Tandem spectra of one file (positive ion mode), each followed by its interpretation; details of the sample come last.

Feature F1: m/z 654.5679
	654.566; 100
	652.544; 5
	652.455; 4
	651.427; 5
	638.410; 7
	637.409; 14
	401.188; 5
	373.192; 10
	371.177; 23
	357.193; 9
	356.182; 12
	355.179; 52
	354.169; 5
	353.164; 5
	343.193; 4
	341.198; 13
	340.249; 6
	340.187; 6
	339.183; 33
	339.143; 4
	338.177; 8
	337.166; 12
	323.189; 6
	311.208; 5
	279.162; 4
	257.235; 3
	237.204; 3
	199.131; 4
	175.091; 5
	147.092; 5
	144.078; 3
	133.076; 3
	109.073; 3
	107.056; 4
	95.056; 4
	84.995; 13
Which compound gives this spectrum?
Low-mass fragments fit 133.076 C8H9N2+. Eluted at 499 s.

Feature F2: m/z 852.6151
	850.595; 4
	849.583; 6
	669.606; 17
	668.607; 55
	667.603; 100 C45H79O3+
	428.310; 9
	425.298; 4
	253.277; 5
	184.052; 16
	183.189; 5
	85.068; 8
	71.049; 6 C4H7O+
Best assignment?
Ion formula probably C48H87NO9P+. Confidence 0.52. Eluted at 488 s.

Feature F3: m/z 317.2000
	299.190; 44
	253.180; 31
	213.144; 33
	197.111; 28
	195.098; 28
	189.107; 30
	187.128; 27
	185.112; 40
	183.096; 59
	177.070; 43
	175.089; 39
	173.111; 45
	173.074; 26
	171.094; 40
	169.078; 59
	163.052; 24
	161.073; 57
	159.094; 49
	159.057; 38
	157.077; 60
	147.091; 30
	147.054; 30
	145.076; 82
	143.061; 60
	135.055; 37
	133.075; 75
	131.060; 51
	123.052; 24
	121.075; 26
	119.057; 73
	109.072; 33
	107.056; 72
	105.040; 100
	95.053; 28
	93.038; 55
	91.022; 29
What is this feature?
Precursor loses H2O to 299.190. Eluted at 503 s.

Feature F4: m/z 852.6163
	849.603; 6
	849.569; 5
	669.609; 15
	668.609; 61 C41H83NO3P+
	667.602; 100 C45H79O3+
	665.586; 4
	428.311; 10
	253.273; 4
	184.052; 19
	183.188; 5
	107.056; 5
	85.068; 8
What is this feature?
Ion formula probably C48H87NO9P+. Confidence 0.52. Eluted at 490 s.

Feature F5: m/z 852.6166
	850.609; 5
	849.586; 11
	669.613; 11
	668.607; 52
	667.605; 100 C45H79O3+
	428.310; 9
	184.052; 13
	183.190; 5
	169.172; 4
	154.988; 4 C6H4O3P+
	141.139; 5
	113.103; 4
	99.086; 4
	85.068; 5
Identity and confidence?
Ion formula probably C48H87NO9P+. Confidence 0.52. Eluted at 485 s.

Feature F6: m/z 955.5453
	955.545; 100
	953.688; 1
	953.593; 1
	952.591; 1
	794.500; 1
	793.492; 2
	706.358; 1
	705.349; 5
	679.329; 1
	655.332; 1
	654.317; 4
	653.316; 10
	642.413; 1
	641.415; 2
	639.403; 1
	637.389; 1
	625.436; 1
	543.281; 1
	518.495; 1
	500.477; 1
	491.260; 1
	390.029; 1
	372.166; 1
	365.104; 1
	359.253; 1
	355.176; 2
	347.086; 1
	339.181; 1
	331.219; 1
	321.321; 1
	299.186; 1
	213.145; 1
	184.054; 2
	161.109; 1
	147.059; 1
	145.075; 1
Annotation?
Precursor loses C6H10O5 to 793.492. Eluted at 482 s.

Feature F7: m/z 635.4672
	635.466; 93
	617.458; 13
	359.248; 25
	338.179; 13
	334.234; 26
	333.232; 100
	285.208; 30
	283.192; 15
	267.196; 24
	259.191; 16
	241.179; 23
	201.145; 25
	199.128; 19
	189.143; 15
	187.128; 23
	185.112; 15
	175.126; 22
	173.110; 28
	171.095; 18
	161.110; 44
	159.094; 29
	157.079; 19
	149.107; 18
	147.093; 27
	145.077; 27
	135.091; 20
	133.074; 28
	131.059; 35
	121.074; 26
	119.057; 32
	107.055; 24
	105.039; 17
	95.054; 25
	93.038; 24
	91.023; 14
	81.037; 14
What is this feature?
Low-mass fragments fit 149.107 C9H13N2+, 135.091 C8H11N2+. Eluted at 492 s.

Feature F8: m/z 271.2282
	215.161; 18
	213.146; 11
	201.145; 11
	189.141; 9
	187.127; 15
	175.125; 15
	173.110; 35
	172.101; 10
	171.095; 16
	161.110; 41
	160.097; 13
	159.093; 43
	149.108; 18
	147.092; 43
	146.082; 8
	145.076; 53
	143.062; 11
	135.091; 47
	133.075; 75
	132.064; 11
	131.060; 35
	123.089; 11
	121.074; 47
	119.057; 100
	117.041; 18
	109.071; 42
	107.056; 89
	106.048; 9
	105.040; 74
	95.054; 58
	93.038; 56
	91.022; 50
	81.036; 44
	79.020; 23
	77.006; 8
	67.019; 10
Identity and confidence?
Unknown. Eluted at 502 s.

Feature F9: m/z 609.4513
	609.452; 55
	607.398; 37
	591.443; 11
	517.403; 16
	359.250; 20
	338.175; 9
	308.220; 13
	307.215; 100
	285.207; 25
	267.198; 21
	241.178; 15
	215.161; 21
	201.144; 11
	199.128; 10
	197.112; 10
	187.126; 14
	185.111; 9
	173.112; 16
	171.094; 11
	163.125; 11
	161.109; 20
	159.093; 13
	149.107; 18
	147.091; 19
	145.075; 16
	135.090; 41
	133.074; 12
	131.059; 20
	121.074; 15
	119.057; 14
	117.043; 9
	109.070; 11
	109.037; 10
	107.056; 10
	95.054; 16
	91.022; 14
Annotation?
Low-mass fragments fit 149.107 C9H13N2+. Eluted at 481 s.

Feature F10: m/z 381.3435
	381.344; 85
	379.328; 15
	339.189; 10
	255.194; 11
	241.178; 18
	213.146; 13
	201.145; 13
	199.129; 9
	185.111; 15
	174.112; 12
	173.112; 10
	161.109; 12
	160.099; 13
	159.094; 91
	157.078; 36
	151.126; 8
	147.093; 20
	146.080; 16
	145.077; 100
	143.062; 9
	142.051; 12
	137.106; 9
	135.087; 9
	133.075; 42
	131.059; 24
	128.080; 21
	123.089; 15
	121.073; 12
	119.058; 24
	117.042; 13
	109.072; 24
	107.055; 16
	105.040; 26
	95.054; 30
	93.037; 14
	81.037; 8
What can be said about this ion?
Not annotated. Eluted at 505 s.

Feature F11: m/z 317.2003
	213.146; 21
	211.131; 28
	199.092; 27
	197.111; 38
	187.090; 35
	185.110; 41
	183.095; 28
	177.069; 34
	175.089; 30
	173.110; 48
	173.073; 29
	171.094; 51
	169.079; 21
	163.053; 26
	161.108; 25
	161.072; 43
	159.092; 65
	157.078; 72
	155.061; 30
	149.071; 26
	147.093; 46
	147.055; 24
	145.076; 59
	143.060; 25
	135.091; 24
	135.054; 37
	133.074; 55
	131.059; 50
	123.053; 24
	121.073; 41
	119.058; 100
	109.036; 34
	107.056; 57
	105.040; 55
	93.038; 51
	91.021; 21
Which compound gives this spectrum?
Low-mass fragments fit 155.061 C10H7N2+, 143.060 C9H7N2+. Eluted at 506 s.

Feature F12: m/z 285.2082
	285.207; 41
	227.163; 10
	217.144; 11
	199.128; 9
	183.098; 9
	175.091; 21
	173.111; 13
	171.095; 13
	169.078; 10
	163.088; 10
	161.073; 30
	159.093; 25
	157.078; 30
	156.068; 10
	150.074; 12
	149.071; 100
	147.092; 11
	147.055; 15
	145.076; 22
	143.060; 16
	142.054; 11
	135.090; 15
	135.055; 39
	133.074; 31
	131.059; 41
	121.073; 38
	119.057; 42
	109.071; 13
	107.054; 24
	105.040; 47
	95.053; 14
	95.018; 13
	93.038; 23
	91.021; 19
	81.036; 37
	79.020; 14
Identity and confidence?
Low-mass fragments fit 143.060 C9H7N2+. Eluted at 499 s.

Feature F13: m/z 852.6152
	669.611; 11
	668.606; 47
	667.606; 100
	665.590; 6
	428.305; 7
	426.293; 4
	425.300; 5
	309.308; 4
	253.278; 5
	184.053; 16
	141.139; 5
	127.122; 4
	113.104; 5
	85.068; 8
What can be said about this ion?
Ion formula probably C48H87NO9P+. Eluted at 492 s.

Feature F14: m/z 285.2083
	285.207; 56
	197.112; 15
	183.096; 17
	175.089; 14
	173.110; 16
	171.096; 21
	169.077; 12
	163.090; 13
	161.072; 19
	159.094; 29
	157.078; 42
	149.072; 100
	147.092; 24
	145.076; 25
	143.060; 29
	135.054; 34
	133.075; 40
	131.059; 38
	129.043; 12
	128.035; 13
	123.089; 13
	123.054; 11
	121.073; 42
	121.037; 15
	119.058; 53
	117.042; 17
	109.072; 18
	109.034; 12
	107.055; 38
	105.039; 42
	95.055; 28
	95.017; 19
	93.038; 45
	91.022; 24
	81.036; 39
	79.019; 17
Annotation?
Low-mass fragments fit 169.077 C11H9N2+, 143.060 C9H7N2+. Eluted at 497 s.

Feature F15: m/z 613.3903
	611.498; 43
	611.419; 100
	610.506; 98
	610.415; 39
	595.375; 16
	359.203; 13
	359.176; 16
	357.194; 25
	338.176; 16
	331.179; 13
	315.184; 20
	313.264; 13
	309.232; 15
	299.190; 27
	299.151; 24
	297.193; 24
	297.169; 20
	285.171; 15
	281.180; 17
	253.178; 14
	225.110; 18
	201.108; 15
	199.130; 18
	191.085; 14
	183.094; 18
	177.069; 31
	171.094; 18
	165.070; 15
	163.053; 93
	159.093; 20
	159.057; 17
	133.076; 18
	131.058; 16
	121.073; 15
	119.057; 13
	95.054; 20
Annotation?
Low-mass fragments fit 133.076 C8H9N2+. Eluted at 506 s.

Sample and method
Organism or sample type: Sarcophyton glaucum
Instrument: maXis
Sample: latitude and longitude as deposited: 7.54 N, 134.47 E; method: C18 reverse phase, ESI positive, maXis; material: soft coral tissue, dried; genotype: clade D; extract: dichloromethane-methanol (1:1)
Title: Sarcophyton coral samples from Palau
Keywords: coral
